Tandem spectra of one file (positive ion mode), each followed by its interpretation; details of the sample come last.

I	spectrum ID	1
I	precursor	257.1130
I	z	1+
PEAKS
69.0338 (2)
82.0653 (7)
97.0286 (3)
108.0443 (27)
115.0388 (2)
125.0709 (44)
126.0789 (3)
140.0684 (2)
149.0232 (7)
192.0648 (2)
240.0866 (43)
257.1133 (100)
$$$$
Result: Tentatively 1-(beta-Ribofuranosyl)-1,4-dihydronicotinamide, NC(=O)C1=CN(C2OC(CO)C(O)C2O)C=CC1 (C11H16N2O5, [M+H]+). Estimated probability 0.58. Observed at 0.4 min.
Chance of each structure for C11H16N2O5 [M+H]+: 1-(beta-Ribofuranosyl)-1,4-dihydronicotinamide, NC(=O)C1=CN(C2OC(CO)C(O)C2O)C=CC1 0.58 | NC(=O)C1=CN(C2(O)COC(CO)C2O)C=CC1 0.03 | not listed 0.39
Peak assignments: 257.1133 C11H17N2O5+ (precursor) | 240.0866 C11H14NO5+ | 149.0232 C8H5O3+ | 125.0709 C6H9N2O+ | 108.0443 C6H6NO+ | 97.0286 C5H5O2+ | 82.0653 C5H8N+

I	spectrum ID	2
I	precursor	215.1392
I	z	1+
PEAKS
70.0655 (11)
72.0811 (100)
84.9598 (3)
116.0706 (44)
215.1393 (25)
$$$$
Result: Likely Valylproline, CC(C)C(N)C(=O)N1CCCC1C(=O)O or a close isomer (C10H18N2O3, [M+H]+). Class: Carboxylic acids and derivatives. Estimated probability 0.75. Observed at 0.4 min.
Chance of each structure for C10H18N2O3 [M+H]+: Valylproline, CC(C)C(N)C(=O)N1CCCC1C(=O)O 0.75 | not listed 0.25
Peak assignments: 215.1393 C10H19N2O3+ (precursor) | 116.0706 C5H10NO2+ | 72.0811 C4H10N+ | 70.0655 C4H8N+

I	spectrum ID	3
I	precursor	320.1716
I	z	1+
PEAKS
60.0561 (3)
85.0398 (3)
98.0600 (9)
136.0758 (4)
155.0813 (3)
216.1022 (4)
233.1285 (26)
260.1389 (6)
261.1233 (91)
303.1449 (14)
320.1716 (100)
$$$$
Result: Likely N=C(N)NCCCC1NC(=O)C(Cc2ccc(O)cc2)NC1=O or a close isomer (C15H21N5O3, [M+H]+). Class: Carboxylic acids and derivatives. Estimated probability 0.72. Observed at 0.4 min.
Chance of each structure for C15H21N5O3 [M+H]+: N=C(N)NCCCC1NC(=O)C(Cc2ccc(O)cc2)NC1=O 0.72 | not listed 0.28
Peak assignments: 320.1716 C15H22N5O3+ (precursor) | 303.1449 C15H19N4O3+ | 261.1233 C14H17N2O3+ | 260.1389 C14H18N3O2+ | 233.1285 C13H17N2O2+ | 216.1022 C13H14NO2+ | 136.0758 C8H10NO+ | 98.0600 C5H8NO+

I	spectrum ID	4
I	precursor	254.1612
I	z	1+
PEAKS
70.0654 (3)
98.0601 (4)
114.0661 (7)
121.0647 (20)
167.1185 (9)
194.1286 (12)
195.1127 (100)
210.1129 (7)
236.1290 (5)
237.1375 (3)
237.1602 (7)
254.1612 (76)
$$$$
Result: [M+H]+ of C11H19N5O2; a weak lead is Verpacamide A, NC(N)=NCCCC1NC(=O)C2CCCN2C1=O or something close to it. Class: Carboxylic acids and derivatives. Estimated probability 0.57. Observed at 0.5 min.
Chance of each structure for C11H19N5O2 [M+H]+: Verpacamide A, NC(N)=NCCCC1NC(=O)C2CCCN2C1=O 0.57 | not listed 0.43
Peak assignments: 254.1612 C11H20N5O2+ (precursor) | 195.1127 C10H15N2O2+ | 194.1286 C10H16N3O+ | 167.1185 C9H15N2O+ | 121.0647 C8H9O+ | 114.0661 C4H8N3O+ | 98.0601 C5H8NO+

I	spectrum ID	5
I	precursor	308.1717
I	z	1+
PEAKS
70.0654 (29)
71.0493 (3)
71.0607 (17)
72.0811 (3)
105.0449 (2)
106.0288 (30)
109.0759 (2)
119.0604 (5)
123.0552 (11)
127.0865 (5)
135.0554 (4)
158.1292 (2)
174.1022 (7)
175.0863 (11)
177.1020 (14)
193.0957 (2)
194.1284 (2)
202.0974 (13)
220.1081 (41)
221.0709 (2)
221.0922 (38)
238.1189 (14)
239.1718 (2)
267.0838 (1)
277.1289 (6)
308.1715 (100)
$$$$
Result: Tentative composition C14H22N5O3+. Estimated probability 0.53. Observed at 0.5 min.
Peak assignments: 308.1715 C14H22N5O3+ (precursor) | 277.1289 C13H17N4O3+ | 238.1189 C11H16N3O3+ | 221.0922 C11H13N2O3+ | 220.1081 C11H14N3O2+ | 202.0974 C11H12N3O+ | 194.1284 C10H16N3O+ | 177.1020 C10H13N2O+ | 175.0863 C10H11N2O+ | 174.1022 C10H12N3+ | 158.1292 C7H16N3O+ | 135.0554 C7H7N2O+ | 127.0865 C6H11N2O+ | 123.0552 C6H7N2O+ | 119.0604 C7H7N2+ | 106.0288 C6H4NO+ | 105.0449 C6H5N2+ | 72.0811 C4H10N+ | 71.0607 C3H7N2+ | 71.0493 C4H7O+ | 70.0654 C4H8N+

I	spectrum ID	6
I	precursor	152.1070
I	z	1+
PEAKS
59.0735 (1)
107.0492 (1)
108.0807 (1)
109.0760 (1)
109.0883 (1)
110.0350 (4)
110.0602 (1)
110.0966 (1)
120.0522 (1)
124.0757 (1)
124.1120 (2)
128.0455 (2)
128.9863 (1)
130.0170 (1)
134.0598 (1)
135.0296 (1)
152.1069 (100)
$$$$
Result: Ion formula C9H14NO+; adduct and structure open. This scan alone may not settle the call. Observed at 0.5 min.

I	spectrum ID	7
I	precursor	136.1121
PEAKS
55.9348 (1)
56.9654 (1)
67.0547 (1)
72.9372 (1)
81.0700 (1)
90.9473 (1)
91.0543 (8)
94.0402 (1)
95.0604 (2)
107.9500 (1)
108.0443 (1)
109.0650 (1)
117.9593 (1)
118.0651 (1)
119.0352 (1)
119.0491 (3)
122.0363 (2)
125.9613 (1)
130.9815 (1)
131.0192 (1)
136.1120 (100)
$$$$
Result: Ion formula C9H14N+; adduct and structure open. Observed at 0.5 min.

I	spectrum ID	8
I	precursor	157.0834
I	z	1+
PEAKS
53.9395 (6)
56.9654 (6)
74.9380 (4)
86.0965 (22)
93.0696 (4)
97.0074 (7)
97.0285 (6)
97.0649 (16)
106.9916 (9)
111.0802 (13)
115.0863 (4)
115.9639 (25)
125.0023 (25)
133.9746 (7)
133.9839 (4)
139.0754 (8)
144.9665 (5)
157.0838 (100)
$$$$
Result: Low-mass fragments fit 115.0863 C5H11N2O+, 97.0285 C5H5O2+. Observed at 0.6 min.

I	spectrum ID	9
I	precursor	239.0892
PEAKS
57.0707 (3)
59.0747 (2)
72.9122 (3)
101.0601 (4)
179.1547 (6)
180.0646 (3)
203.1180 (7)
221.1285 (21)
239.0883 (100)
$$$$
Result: Tentative composition C10H16NaO5+. This scan alone may not settle the call. Observed at 0.6 min.

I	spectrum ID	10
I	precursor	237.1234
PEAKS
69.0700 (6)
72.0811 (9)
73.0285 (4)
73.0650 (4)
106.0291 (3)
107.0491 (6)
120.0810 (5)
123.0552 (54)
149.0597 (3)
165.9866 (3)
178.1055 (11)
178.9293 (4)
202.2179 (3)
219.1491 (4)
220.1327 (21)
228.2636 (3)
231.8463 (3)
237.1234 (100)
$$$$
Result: C12H17N2O3+; most likely C12H16N2O3 as [M+H]+. No structure assigned. This scan alone may not settle the call. Estimated probability 0.91. Observed at 0.6 min.
Peak assignments: 237.1234 C12H17N2O3+ (precursor) | 149.0597 C9H9O2+ | 123.0552 C6H7N2O+ | 120.0810 C8H10N+ | 107.0491 C7H7O+ | 106.0291 C6H4NO+ | 73.0650 C4H9O+ | 73.0285 C3H5O2+ | 72.0811 C4H10N+ | 69.0700 C5H9+

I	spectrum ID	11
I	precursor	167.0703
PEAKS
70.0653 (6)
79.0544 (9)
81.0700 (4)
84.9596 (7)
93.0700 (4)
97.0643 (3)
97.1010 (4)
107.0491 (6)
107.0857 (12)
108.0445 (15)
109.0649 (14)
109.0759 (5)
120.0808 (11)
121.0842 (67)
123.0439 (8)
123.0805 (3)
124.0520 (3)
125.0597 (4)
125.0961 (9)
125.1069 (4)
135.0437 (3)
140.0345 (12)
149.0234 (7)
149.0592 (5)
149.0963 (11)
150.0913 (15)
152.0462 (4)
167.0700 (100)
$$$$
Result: Low-mass fragments fit 125.0597 C7H9O2+, 123.0439 C7H7O2+, 109.0759 C6H9N2+, 109.0649 C7H9O+, 108.0445 C6H6NO+, 107.0857 C8H11+, 107.0491 C7H7O+, 93.0700 C7H9+, 81.0700 C6H9+, 79.0544 C6H7+. Observed at 0.6 min.

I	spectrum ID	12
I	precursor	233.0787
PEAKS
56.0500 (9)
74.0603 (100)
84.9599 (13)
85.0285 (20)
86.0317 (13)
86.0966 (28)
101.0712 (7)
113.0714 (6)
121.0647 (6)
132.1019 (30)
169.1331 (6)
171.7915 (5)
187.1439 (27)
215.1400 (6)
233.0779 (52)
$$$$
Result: Low-mass fragments fit 121.0647 C8H9O+, 113.0714 C5H9N2O+, 101.0712 C4H9N2O+, 86.0966 C5H12N+, 85.0285 C4H5O2+, 74.0603 C3H8NO+, 56.0500 C3H6N+. Possible markers: 86.0966 (leucine or isoleucine immonium). Observed at 0.6 min.

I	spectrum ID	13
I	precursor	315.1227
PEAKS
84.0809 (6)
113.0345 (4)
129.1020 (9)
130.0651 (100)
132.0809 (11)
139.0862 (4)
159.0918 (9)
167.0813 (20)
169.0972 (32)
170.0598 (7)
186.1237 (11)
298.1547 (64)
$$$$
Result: Ion formula C18H19O5+; adduct and structure open. This scan alone may not settle the call. Much of the strong signal is not assigned to this ion. Observed at 0.6 min.

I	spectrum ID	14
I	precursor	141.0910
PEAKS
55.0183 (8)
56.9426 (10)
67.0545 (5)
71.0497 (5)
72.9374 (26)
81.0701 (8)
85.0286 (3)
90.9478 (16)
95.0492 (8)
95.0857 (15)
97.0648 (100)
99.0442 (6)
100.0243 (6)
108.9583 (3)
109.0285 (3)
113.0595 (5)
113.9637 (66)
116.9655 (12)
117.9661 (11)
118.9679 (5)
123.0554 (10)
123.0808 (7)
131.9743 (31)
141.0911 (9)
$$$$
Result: Ion formula C8H13O2+; adduct and structure open. Much of the strong signal is not assigned to this ion. Observed at 0.6 min.

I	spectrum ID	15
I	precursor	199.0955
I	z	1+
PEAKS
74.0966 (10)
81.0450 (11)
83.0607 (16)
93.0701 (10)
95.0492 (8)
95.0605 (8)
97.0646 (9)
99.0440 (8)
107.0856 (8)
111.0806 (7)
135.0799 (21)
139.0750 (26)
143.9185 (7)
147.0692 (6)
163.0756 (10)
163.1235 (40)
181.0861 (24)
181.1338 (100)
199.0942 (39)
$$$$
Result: Ion formula C10H15O4+; adduct and structure open. This scan alone may not settle the call. Observed at 0.6 min.

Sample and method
Source given for the study: environmental samples
Instrument: Q Exactive
Preparation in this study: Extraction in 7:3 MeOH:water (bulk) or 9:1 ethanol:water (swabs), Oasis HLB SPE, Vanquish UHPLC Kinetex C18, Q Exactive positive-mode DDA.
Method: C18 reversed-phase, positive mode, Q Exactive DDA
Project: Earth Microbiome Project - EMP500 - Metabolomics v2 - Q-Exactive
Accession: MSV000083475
